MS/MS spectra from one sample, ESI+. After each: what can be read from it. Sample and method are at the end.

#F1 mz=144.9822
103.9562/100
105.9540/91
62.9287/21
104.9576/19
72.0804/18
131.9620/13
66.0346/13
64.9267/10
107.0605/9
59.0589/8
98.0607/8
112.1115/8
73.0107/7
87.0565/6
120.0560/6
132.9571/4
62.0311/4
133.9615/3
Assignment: Likely inorganic or metal-containing ion. A better scan would help confirm this. (p = 0.78). Elutes at 2.8 min.

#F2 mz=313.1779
148.0867/100 C8H10N3+
230.1400/77 C12H16N5+ loss of C4H5NO
213.1125/60 C12H13N4+
254.1391/43 C14H16N5+ loss of C2H5NO
107.0593/40 C6H7N2+
255.1457/32
124.0873/31 C6H10N3+
190.0982/26
214.1069/24
189.1134/21 C10H13N4+
149.0892/21
88.0761/20 C4H10NO+
135.0912/20 C8H11N2+
272.1519/19
57.0684/17
231.1248/17
255.1247/17
190.1130/17
Assignment: Ion formula probably C16H21N6O+. This ion alone may not settle the call. (p = 0.71). Elutes at 2.9 min.

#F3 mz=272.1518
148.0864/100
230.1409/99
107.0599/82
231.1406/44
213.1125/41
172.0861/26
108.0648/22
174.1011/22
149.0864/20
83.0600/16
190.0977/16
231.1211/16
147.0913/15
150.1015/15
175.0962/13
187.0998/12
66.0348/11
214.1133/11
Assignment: Losses from the precursor: C2H2O to 230.1409. Ranked ion formulas (unconfirmed): C14H18N5O+ (score 0.54, explains 55%). The first would be C14H17N5O as [M+H]+. Assuming C14H18N5O+: assigned ions: 213.1125 C12H13N4+, 190.0977 C10H12N3O+, 172.0861 C10H10N3+, 150.1015 C8H12N3+, 148.0864 C8H10N3+, 147.0913 C9H11N2+, 107.0599 C6H7N2+, 83.0600 C4H7N2+. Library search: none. Elutes at 2.6 min.

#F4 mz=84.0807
68.0493/100 C4H6N+ loss of CH4
67.0305/20
69.0067/20
69.0269/3
Assignment: Ion C5H10N+, likely [M+H]+ of C5H9N; structure open. (p = 0.71). Elutes at 2.7 min.
Chance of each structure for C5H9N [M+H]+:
- Pivalonitrile, CC(C)(C)C#N: 0.17
- none of these: 0.83

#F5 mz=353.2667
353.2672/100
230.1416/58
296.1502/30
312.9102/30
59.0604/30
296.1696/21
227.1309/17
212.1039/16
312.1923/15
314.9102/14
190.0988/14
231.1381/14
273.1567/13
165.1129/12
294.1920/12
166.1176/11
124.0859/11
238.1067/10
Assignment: Losses from the precursor: C3H9N to 294.1920. Small ions: 165.1129 C8H13N4+, 59.0604 C2H7N2+. No formula scored well. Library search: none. Elutes at 2.7 min.

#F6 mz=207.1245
165.1129/100 C8H13N4+ loss of C2H2O
207.1241/37 C10H15N4O+ (precursor)
166.0972/21 C8H12N3O+ loss of C2H3N
125.9849/17
166.1157/13
124.0872/13 C6H10N3+ loss of C4H5NO
84.9594/13
190.0972/10 C10H12N3O+ loss of NH3
148.0867/9 C8H10N3+ loss of C2H5NO
107.0604/6 C6H7N2+
189.1140/5 C10H13N4+ loss of H2O
56.0491/5 C3H6N+
83.0601/4
150.0673/4
167.0944/4
149.1062/3
108.0440/3
84.0436/3
Assignment: Ion C10H15N4O+, likely [M+H]+ of C10H14N4O; structure open. (p = 0.85). Elutes at 2.9 min.

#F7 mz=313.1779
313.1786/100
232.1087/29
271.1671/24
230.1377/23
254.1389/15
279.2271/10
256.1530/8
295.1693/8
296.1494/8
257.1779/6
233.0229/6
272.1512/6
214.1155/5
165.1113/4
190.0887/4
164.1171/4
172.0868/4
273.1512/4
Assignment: Losses from the precursor: NH3 to 296.1494, C2H2O to 271.1671. Small ions: 172.0868 C10H10N3+. No formula scored well. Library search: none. Elutes at 2.4 min.

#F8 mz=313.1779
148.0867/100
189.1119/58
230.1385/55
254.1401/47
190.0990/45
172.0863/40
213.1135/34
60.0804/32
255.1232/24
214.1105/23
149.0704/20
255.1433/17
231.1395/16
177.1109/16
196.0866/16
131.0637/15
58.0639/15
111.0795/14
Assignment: Small ions: 172.0863 C10H10N3+, 148.0867 C8H10N3+, 60.0804 C3H10N+. No formula scored well. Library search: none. Elutes at 2.4 min.

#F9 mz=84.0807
68.0491/100 C4H6N+ loss of CH4
84.0770/45
58.0658/27 C3H8N+ loss of C2H2
55.0545/12 C4H7+ loss of CH3N
69.0528/8
71.0732/8
69.0453/6
58.0811/4
68.0879/3
Assignment: Ion formula probably C5H10N+. (p = 0.62). Elutes at 2.7 min.
Chance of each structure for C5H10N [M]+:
- ethynyl(trimethyl)azanium, C#C[N+](C)(C)C: 0.07
- 2,2-dimethyl-2-azoniabicyclo[1.1.0]butane, C[N+]1(C)C2CC21: 0.05
- none of these: 0.88

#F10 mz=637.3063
581.2418/100 C29H43O8P2+ loss of C4H8
582.2446/33
525.1815/32
393.0870/30 C15H23O8P2+
583.2513/17
337.0233/15 C11H15O8P2+
526.1842/15
637.3096/14 C33H51O8P2+ (precursor)
57.0693/12 C4H9+
394.0905/9
83.0495/7 C5H7O+
147.1168/6 C11H15+
470.1141/5
469.1153/4 C21H27O8P2+
69.0698/3
147.0113/3
583.1960/3
175.0800/2
Assignment: Ion formula probably C33H51O8P2+. (p = 0.58). Elutes at 2.6 min.
Chance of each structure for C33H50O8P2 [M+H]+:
- CC(C)(C)c1ccc(OP2(=O)OCC3(CO2)COP(=O)(Oc2ccc(C(C)(C)C)cc2C(C)(C)C)OC3)c(C(C)(C)C)c1: 0.47
- none of these: 0.53

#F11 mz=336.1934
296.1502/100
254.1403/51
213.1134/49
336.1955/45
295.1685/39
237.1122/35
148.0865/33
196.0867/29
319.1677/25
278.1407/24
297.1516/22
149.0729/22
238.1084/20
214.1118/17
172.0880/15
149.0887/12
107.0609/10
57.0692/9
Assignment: Ion formula probably C18H22N7+. This ion alone may not settle the call. Elutes at 2.8 min.

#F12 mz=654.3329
637.3067/100 C33H51O8P2+ loss of NH3
638.3102/23
654.3312/14 C33H54NO8P2+ (precursor)
639.3123/11
581.2298/10
402.8989/6
638.7805/3
637.8395/2
643.1829/2
642.3543/2
456.1081/2
582.1018/1
133.0846/1
582.7314/1
637.4005/1
455.9596/1
639.0786/1
637.2421/1
Assignment: Ion formula probably C33H54NO8P2+. The call may need more than this one scan. (p = 0.61). Elutes at 2.6 min.
Chance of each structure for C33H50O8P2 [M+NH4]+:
- CC(C)(C)c1ccc(OP2(=O)OCC3(CO2)COP(=O)(Oc2ccc(C(C)(C)C)cc2C(C)(C)C)OC3)c(C(C)(C)C)c1: 0.30
- none of these: 0.70

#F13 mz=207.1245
165.1140/100 C8H13N4+ loss of C2H2O
207.1249/57 C10H15N4O+ (precursor)
166.0983/19
166.1147/13
84.9594/10
124.0866/10 C6H10N3+ loss of C4H5NO
125.9863/9
148.0876/6
149.0719/5
190.0959/4
189.1123/4
149.0847/4
192.1128/3
150.1024/3
107.0591/3
167.0989/3
167.1291/3
191.0932/2
Assignment: Ion C10H15N4O+, likely [M+H]+ of C10H14N4O; structure open. (p = 0.85). Elutes at 2.8 min.

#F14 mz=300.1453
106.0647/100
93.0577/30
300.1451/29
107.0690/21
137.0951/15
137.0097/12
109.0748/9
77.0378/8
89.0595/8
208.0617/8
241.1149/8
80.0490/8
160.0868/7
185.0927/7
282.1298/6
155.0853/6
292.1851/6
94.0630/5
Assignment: Small ions: 160.0868 C9H10N3+, 155.0853 C12H11+, 106.0647 C7H8N+, 89.0595 C4H9O2+, 80.0490 C5H6N+, 77.0378 C6H5+. Ranked ion formulas (unconfirmed): C14H22NO6+ (score 0.24, explains 40%). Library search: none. Elutes at 2.9 min.

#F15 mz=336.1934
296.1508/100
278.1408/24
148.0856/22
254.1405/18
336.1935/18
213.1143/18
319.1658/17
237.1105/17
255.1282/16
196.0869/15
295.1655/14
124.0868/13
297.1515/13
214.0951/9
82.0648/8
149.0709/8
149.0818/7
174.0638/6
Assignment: Ion formula probably C18H22N7+. This ion alone may not settle the call. Elutes at 2.8 min.

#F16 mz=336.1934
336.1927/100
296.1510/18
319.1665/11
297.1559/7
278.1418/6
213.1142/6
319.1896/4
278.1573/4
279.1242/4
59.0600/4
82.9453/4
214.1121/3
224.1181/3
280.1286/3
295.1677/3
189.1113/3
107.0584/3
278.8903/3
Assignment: Ion formula probably C18H22N7+. This ion alone may not settle the call. Elutes at 2.8 min.

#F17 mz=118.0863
118.0859/100 C5H12NO2+ (precursor)
59.0722/17
58.0640/5 C3H8N+ loss of C2H4O2
61.0649/5 C3H9O+ loss of C2H3NO
59.0481/4 C3H7O+ loss of C2H5NO
91.0408/1
60.0517/1
94.0373/1
92.0494/1
58.0391/1
Assignment: Ion formula probably C5H12NO2+. The call may need more than this one scan. (p = 0.84). Elutes at 2.7 min.
Chance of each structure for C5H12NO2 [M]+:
- methoxycarbonyl(trimethyl)azanium, COC(=O)[N+](C)(C)C: 0.31
- C[N+](C)(C)COC=O (in silico): 0.03
- none of these: 0.66

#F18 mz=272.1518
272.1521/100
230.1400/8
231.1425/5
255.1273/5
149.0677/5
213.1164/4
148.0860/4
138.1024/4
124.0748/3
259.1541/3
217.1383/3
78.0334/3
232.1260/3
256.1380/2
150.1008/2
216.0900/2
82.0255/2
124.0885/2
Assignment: Losses from the precursor: C2H2O to 230.1400. Small ions: 138.1024 C7H12N3+, 78.0334 C5H4N+. No formula scored well. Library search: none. Elutes at 2.6 min.

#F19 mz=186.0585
186.0583/100 C8H12NO2S+ (precursor)
106.0648/16 C7H8N+ loss of CH4O2S
93.0563/7 C6H7N+•
168.0471/7 C8H10NOS+ loss of H2O
107.0682/1
78.0342/1 C5H4N+
172.0878/1
143.0452/1
148.0492/1
150.0374/1 C8H8NS+ loss of 2 H2O
106.1024/1
95.0894/1
Assignment: Ion C8H12NO2S+, likely [M+H]+ of C8H11NO2S; structure open. A better scan would help confirm this. (p = 0.87). Elutes at 3.0 min.

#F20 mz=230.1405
189.1131/100 C10H13N4+ loss of C2H3N
148.0869/82 C8H10N3+ loss of C4H6N2
107.0603/76 C6H7N2+
124.0866/72 C6H10N3+
172.0873/50 C10H10N3+ loss of C2H6N2
213.1128/48 C12H13N4+ loss of NH3
66.0340/42 C4H4N+
131.0608/36 C8H7N2+ loss of C4H9N3
125.0898/25
190.1167/25
173.0849/20
230.1410/18 C12H16N5+ (precursor)
121.0761/17 C7H9N2+
145.0741/16
149.0827/16 C7H9N4+ loss of C5H7N
132.0661/15
108.0672/13 C6H8N2+•
106.0640/13 C7H8N+
Assignment: Ion formula probably C12H16N5+. (p = 0.80). Elutes at 3.0 min.

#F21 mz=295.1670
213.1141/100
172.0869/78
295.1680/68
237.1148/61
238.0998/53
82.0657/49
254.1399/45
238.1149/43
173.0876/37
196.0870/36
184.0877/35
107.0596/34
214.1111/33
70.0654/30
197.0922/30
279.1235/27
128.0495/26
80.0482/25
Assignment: Small ions: 107.0596 C6H7N2+, 70.0654 C4H8N+. Possible markers: 70.0654 (proline immonium). No formula scored well. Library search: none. Elutes at 2.9 min.

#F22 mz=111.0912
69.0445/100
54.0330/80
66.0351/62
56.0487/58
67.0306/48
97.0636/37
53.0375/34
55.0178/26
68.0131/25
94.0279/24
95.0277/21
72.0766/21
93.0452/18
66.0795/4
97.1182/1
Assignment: Possibly a dimer of the ion at 56.0487. Losses from the precursor: C3H6 to 69.0445. Small ions: 69.0445 C3H5N2+, 56.0487 C3H6N+. No formula scored well. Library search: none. Elutes at 2.9 min.

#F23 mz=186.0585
186.0584/100 C8H12NO2S+ (precursor)
106.0646/9 C7H8N+ loss of CH4O2S
93.0573/4 C6H7N+•
168.0462/4
127.0846/2
92.0469/2
148.0868/1
150.0365/1 C8H8NS+ loss of 2 H2O
115.0925/1
103.9545/1
144.9634/1
85.0276/1 C4H5O2+
145.0732/1
107.0688/1
Assignment: Ion C8H12NO2S+, likely [M+H]+ of C8H11NO2S; structure open. A better scan would help confirm this. (p = 0.87). Elutes at 2.6 min.

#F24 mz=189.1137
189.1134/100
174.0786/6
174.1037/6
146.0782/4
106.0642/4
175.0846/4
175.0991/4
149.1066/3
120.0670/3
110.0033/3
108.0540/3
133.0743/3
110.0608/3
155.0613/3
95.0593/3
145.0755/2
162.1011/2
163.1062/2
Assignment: Ion formula probably C10H13N4+. This ion alone may not settle the call. Elutes at 2.4 min.

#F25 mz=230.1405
230.1403/100 C12H16N5+ (precursor)
189.1125/14 C10H13N4+ loss of C2H3N
213.1133/12 C12H13N4+ loss of NH3
190.0984/3
190.1153/3
124.0865/2 C6H10N3+
148.0871/2 C8H10N3+ loss of C4H6N2
149.0844/2
187.0987/2
107.0648/1
214.0950/1
215.1277/1
149.1057/1
66.0348/1
191.0962/1
214.1134/1
188.0513/1
125.9849/1
Assignment: Ion formula probably C12H16N5+. A better scan would help confirm this. (p = 0.78). Elutes at 3.0 min.

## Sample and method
Study design: Metabolite profiles of mouse gastric antrum and corpus tissue are compared with their isolated glands. The design supports comparing antrum with corpus, and each tissue with its isolated glands.
Sample: run type: pooled QC; method: lipidomics CSH positive MS/MS
Project: Metabolomics Workbench ST000354 - GNPS - Metabolite comparison of mouse gastric tissue and glands
MassIVE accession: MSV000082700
